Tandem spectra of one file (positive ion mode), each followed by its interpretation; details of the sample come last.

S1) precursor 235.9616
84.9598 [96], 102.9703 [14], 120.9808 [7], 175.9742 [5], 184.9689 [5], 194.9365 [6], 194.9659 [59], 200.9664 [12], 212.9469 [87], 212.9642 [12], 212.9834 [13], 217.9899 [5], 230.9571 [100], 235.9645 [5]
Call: Likely inorganic or metal-containing ion. Retention 0.6 min.

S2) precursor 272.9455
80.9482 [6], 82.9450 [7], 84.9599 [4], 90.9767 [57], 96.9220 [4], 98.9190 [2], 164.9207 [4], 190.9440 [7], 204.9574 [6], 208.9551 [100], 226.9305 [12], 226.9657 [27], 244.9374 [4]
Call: Likely inorganic or metal-containing ion. Retention 0.6 min.

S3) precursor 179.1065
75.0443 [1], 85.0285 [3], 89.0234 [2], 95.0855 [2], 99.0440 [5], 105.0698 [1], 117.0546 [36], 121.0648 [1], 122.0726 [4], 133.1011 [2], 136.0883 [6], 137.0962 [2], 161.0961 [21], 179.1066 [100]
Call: C11H15O2+; most likely C11H14O2 as [M+H]+. No structure assigned. Retention 0.7 min.
Assigned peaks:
m/z 179.1066 precursor
m/z 161.0961 C11H13O+ loss of H2O
m/z 137.0962 C9H13O+ loss of C2H2O
m/z 136.0883 C9H12O+•
m/z 133.1011 C10H13+ loss of CH2O2
m/z 122.0726 C8H10O+•
m/z 99.0440 C5H7O2+ loss of C6H8
m/z 95.0855 C7H11+ loss of C4H4O2
m/z 85.0285 C4H5O2+ loss of C7H10
Candidates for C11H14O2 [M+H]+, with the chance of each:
CC12CCC(=O)C=C1CCCC2=O (0.09)
4,7a-dimethyl-2,3,6,7-tetrahydroindene-1,5-dione, CC1=C2CCC(=O)C2(C)CCC1=O (0.04)
5-acetyl-4,6,6-trimethylcyclohexa-2,4-dien-1-one, CC(=O)C1=C(C)C=CC(=O)C1(C)C (0.03)
other (0.84)

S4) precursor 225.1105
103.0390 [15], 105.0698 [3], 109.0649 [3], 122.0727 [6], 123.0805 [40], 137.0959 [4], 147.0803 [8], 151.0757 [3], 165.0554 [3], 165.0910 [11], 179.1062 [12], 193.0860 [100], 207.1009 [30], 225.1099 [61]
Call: Ion formula probably C10H18NaO4+. The call may need more than this one scan. Retention 1.0 min.

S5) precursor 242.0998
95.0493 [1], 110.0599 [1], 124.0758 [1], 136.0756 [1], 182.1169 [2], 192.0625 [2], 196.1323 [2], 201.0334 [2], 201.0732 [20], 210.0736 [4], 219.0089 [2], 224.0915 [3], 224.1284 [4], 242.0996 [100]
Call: Ion formula probably C9H17NNaO5+. Retention 1.1 min.
Assigned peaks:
m/z 242.0996 precursor
m/z 210.0736 C8H13NNaO4+ loss of CH4O
m/z 201.0732 C7H14NaO5+ loss of C2H3N
m/z 136.0756 C8H10NO+
m/z 124.0758 C7H10NO+
m/z 110.0599 C6H8NO+
m/z 95.0493 C6H7O+

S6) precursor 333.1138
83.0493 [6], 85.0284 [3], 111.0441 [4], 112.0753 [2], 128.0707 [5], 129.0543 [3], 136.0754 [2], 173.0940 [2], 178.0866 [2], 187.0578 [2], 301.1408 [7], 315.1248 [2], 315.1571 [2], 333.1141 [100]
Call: Small ions: 128.0707 C6H10NO2+, 111.0441 C6H7O2+, 85.0284 C4H5O2+, 83.0493 C5H7O+. Retention 1.3 min.

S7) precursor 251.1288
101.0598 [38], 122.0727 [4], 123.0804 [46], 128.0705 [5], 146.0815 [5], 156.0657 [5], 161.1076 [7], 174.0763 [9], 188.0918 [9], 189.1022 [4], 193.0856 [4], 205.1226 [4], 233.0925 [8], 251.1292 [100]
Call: C14H19O4+; most likely C14H18O4 as [M+H]+. No structure assigned. Retention 1.5 min.
Assigned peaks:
m/z 251.1292 precursor
m/z 205.1226 C13H17O2+ loss of CH2O2
m/z 193.0856 C11H13O3+ loss of C3H6O
m/z 101.0598 C5H9O2+

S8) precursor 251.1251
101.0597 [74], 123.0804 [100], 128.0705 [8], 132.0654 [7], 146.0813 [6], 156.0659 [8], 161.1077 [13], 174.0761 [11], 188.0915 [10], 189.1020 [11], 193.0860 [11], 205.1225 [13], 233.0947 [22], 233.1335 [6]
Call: Ranked ion formulas (unconfirmed): C10H15N6O2+ (score 0.09, explains 37%). Small ions: 161.1077 C10H13N2+, 146.0813 C6H12NO3+, 132.0654 C5H10NO3+, 128.0705 C6H10NO2+, 101.0597 C5H9O2+. Retention 1.5 min.

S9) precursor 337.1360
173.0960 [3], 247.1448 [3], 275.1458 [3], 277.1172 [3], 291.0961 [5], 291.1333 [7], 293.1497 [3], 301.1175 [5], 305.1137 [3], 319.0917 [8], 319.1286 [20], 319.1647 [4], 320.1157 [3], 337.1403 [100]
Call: No confident match or formula. Retention 1.9 min.

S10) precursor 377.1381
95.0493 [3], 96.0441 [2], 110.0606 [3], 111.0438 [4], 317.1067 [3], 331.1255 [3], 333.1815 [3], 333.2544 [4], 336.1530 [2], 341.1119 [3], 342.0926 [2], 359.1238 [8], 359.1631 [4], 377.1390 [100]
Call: Small ions: 110.0606 C6H8NO+, 95.0493 C6H7O+. Retention 2.0 min.

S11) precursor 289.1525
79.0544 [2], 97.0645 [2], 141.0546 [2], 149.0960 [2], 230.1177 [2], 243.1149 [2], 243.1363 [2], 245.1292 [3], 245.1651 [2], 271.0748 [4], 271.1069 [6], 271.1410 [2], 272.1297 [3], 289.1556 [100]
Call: Neutral losses: H2O to 271.1410. Small ions: 149.0960 C10H13O+, 141.0546 C7H9O3+, 79.0544 C6H7+. Retention 2.0 min.

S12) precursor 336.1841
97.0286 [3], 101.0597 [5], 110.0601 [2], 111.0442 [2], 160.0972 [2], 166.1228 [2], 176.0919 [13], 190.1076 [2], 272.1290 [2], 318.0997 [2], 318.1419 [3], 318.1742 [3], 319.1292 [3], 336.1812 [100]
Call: Ranked ion formulas (unconfirmed): C15H30NO5S+ (score 0.82, explains 68%). If right, neutral C15H29NO5S, [M+H]+. Under C15H30NO5S+: fragments: 318.1742 C15H28NO4S+, 190.1076 C8H16NO4+, 176.0919 C7H14NO4+, 166.1228 C10H16NO+, 160.0972 C7H14NO3+, 111.0442 C6H7O2+, 110.0601 C6H8NO+, 101.0597 C5H9O2+, 97.0286 C5H5O2+. Neutral losses: H2O to 318.1742. Retention 2.0 min.

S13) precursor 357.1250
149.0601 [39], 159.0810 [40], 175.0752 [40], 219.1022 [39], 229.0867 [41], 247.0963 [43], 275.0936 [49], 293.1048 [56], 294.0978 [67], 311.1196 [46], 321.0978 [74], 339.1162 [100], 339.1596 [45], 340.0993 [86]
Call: Neutral losses: NH3 to 340.0993, CH2O2 to 311.1196. Retention 2.1 min.

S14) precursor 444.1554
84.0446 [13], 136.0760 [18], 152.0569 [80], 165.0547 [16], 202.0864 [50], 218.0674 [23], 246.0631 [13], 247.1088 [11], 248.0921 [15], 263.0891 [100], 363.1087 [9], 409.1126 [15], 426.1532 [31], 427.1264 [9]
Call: Small ions: 136.0760 C8H10NO+, 84.0446 C4H6NO+. Possible markers: 136.0760 (tyrosine immonium). Retention 2.2 min.

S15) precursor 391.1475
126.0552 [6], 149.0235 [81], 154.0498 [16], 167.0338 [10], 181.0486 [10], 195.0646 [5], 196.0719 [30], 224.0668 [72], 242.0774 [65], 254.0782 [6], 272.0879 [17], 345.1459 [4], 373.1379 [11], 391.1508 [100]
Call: Neutral losses: H2O to 373.1379. Small ions: 154.0498 C7H8NO3+, 126.0552 C6H8NO2+. Retention 2.2 min.

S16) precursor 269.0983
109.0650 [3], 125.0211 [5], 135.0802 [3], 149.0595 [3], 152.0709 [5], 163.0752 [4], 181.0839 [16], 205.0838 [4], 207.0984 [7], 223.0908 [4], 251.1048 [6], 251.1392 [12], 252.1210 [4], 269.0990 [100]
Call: Ion formula probably C11H18NaO6+. The call may need more than this one scan. Retention 2.3 min.
Assigned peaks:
m/z 269.0990 precursor
m/z 207.0984 C10H16NaO3+ loss of CH2O3
m/z 205.0838 C10H14NaO3+ loss of CH2O2 + H2O
m/z 181.0839 C8H14NaO3+ loss of C3H4O3
m/z 163.0752 C10H11O2+
m/z 149.0595 C9H9O2+
m/z 135.0802 C9H11O+
m/z 125.0211 C4H6NaO3+
m/z 109.0650 C7H9O+

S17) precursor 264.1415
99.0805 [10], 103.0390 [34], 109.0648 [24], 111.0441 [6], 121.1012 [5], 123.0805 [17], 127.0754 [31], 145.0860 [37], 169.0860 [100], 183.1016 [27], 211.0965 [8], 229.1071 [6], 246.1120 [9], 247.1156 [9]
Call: Small ions: 109.0648 C7H9O+, 99.0805 C6H11O+. Retention 2.3 min.

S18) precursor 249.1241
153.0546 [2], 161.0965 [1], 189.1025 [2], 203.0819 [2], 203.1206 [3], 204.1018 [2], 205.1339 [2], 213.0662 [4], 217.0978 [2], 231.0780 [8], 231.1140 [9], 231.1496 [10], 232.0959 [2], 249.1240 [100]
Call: Neutral losses: H2O to 231.1140, CH4O to 217.0978, CH3NO to 204.1018, C2H4O2 to 189.1025. Small ions: 153.0546 C8H9O3+. Retention 2.3 min.

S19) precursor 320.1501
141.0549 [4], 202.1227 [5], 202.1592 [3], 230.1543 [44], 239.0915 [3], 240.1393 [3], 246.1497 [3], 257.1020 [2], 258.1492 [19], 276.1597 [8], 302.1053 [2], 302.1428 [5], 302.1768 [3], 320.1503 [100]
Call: C17H22NO5+; most likely C17H21NO5 as [M+H]+. No structure assigned. Retention 2.5 min.
Assigned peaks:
m/z 320.1503 precursor
m/z 276.1597 C16H22NO3+ loss of CO2
m/z 258.1492 C16H20NO2+ loss of CH2O3
m/z 246.1497 C15H20NO2+ loss of C2H2O3
m/z 240.1393 C16H18NO+ loss of CH4O4
m/z 239.0915 C12H15O5+ loss of C5H7N
m/z 230.1543 C15H20NO+ loss of C2H2O4
m/z 202.1592 C14H20N+
m/z 202.1227 C13H16NO+
m/z 141.0549 C7H9O3+

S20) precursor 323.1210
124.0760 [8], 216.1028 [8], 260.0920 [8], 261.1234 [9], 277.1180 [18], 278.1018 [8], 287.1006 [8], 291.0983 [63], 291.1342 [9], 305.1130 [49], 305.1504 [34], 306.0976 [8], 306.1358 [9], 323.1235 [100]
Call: Ion formula probably C15H19N2O6+. Retention 2.5 min.
Assigned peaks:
m/z 323.1235 precursor
m/z 306.0976 C15H16NO6+ loss of NH3
m/z 305.1130 C15H17N2O5+ loss of H2O
m/z 291.0983 C14H15N2O5+ loss of CH4O
m/z 278.1018 C14H16NO5+ loss of CH3NO
m/z 277.1180 C14H17N2O4+ loss of CH2O2
m/z 261.1234 C14H17N2O3+ loss of CH2O3
m/z 260.0920 C14H14NO4+ loss of CH5NO2
m/z 216.1028 C13H14NO2+
m/z 124.0760 C7H10NO+

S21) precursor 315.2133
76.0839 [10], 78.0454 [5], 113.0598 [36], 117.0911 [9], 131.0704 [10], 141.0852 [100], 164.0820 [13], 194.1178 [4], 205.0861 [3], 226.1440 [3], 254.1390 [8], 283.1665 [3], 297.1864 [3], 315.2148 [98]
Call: Small ions: 117.0911 C6H13O2+, 113.0598 C6H9O2+. Retention 2.6 min.

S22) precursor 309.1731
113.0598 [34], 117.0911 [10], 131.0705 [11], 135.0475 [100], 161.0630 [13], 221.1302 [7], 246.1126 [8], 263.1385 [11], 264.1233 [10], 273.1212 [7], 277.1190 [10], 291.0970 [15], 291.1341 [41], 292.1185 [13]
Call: Small ions: 131.0705 C6H11O3+, 117.0911 C6H13O2+. Retention 2.7 min.

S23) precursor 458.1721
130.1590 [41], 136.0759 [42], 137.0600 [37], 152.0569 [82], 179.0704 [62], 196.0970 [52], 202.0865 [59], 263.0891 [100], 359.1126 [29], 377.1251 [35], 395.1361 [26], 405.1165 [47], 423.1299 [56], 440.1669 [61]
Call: Small ions: 136.0759 C8H10NO+, 130.1590 C8H20N+. Possible markers: 136.0759 (tyrosine immonium). Retention 2.7 min.

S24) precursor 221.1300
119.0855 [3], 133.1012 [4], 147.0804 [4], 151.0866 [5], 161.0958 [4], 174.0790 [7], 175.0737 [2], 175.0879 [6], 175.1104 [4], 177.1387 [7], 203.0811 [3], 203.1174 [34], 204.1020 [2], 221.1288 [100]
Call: Neutral losses: C2H6O to 175.0879. Small ions: 151.0866 C8H11N2O+, 133.1012 C10H13+, 119.0855 C9H11+. Retention 2.7 min.

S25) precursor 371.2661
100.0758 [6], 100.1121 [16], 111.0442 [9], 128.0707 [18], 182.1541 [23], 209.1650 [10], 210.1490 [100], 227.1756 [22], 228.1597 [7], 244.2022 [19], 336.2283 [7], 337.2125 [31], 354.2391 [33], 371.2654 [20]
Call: Likely N'-[6-[(6-amino-6-oxohexanoyl)amino]hexyl]hexanediamide, NC(=O)CCCCC(=O)NCCCCCCNC(=O)CCCCC(N)=O (C18H34N4O4, [M+H]+). Retention 2.7 min.
Assigned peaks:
m/z 371.2654 precursor
m/z 354.2391 C18H32N3O4+ loss of NH3
m/z 336.2283 C18H30N3O3+ loss of H2O + NH3
m/z 244.2022 C12H26N3O2+
m/z 228.1597 C12H22NO3+
m/z 227.1756 C12H23N2O2+
m/z 210.1490 C12H20NO2+
m/z 209.1650 C12H21N2O+
m/z 182.1541 C11H20NO+
m/z 128.0707 C6H10NO2+
m/z 111.0442 C6H7O2+
m/z 100.1121 C6H14N+
m/z 100.0758 C5H10NO+
Candidates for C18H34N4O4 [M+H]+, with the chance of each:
N'-[6-[(6-amino-6-oxohexanoyl)amino]hexyl]hexanediamide, NC(=O)CCCCC(=O)NCCCCCCNC(=O)CCCCC(N)=O (0.76)
other (0.24)

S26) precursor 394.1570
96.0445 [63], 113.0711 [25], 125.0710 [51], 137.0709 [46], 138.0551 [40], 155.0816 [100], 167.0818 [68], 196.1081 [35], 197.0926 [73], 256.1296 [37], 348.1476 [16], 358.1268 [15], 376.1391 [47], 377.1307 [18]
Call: Ranked ion formulas (unconfirmed): C13H24N5O9+ (score 0.65, explains 77%). If right, neutral C13H23N5O9, [M+H]+. Under C13H24N5O9+: fragments: 377.1307 C13H21N4O9+, 256.1296 C11H18N3O4+, 197.0926 C9H13N2O3+, 196.1081 C9H14N3O2+, 167.0818 C8H11N2O2+, 155.0816 C7H11N2O2+, 138.0551 C7H8NO2+, 137.0709 C7H9N2O+, 125.0710 C6H9N2O+, 113.0711 C5H9N2O+, 96.0445 C5H6NO+. Neutral losses: NH3 to 377.1307. Retention 2.7 min.

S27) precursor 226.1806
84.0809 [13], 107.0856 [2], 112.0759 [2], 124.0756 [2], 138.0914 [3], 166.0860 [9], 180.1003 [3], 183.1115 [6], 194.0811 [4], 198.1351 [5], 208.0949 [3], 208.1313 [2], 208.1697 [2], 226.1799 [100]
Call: Ion formula probably C13H24NO2+. The call may need more than this one scan. Retention 2.8 min.

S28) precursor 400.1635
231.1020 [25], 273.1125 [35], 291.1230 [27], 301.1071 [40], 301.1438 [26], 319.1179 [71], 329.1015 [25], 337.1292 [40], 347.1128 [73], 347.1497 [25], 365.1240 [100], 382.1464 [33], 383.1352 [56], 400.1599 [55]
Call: Unassigned. Retention 2.8 min.

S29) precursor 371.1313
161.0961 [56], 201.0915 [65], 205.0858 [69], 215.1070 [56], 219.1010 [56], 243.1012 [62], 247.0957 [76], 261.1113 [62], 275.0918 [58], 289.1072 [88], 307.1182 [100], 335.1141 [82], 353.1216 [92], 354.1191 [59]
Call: Probably not a sample metabolite as such: calcium adduct ion, CaC17H28O4Cl+. Retention 2.8 min.

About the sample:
Source given for the study: environmental samples
MS platform: Q Exactive
Extract: solid phase extraction (PPL), methanol
Material: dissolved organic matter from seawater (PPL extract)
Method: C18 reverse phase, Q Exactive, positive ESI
Data set: Lab ETNP 2017 and 2018
Repository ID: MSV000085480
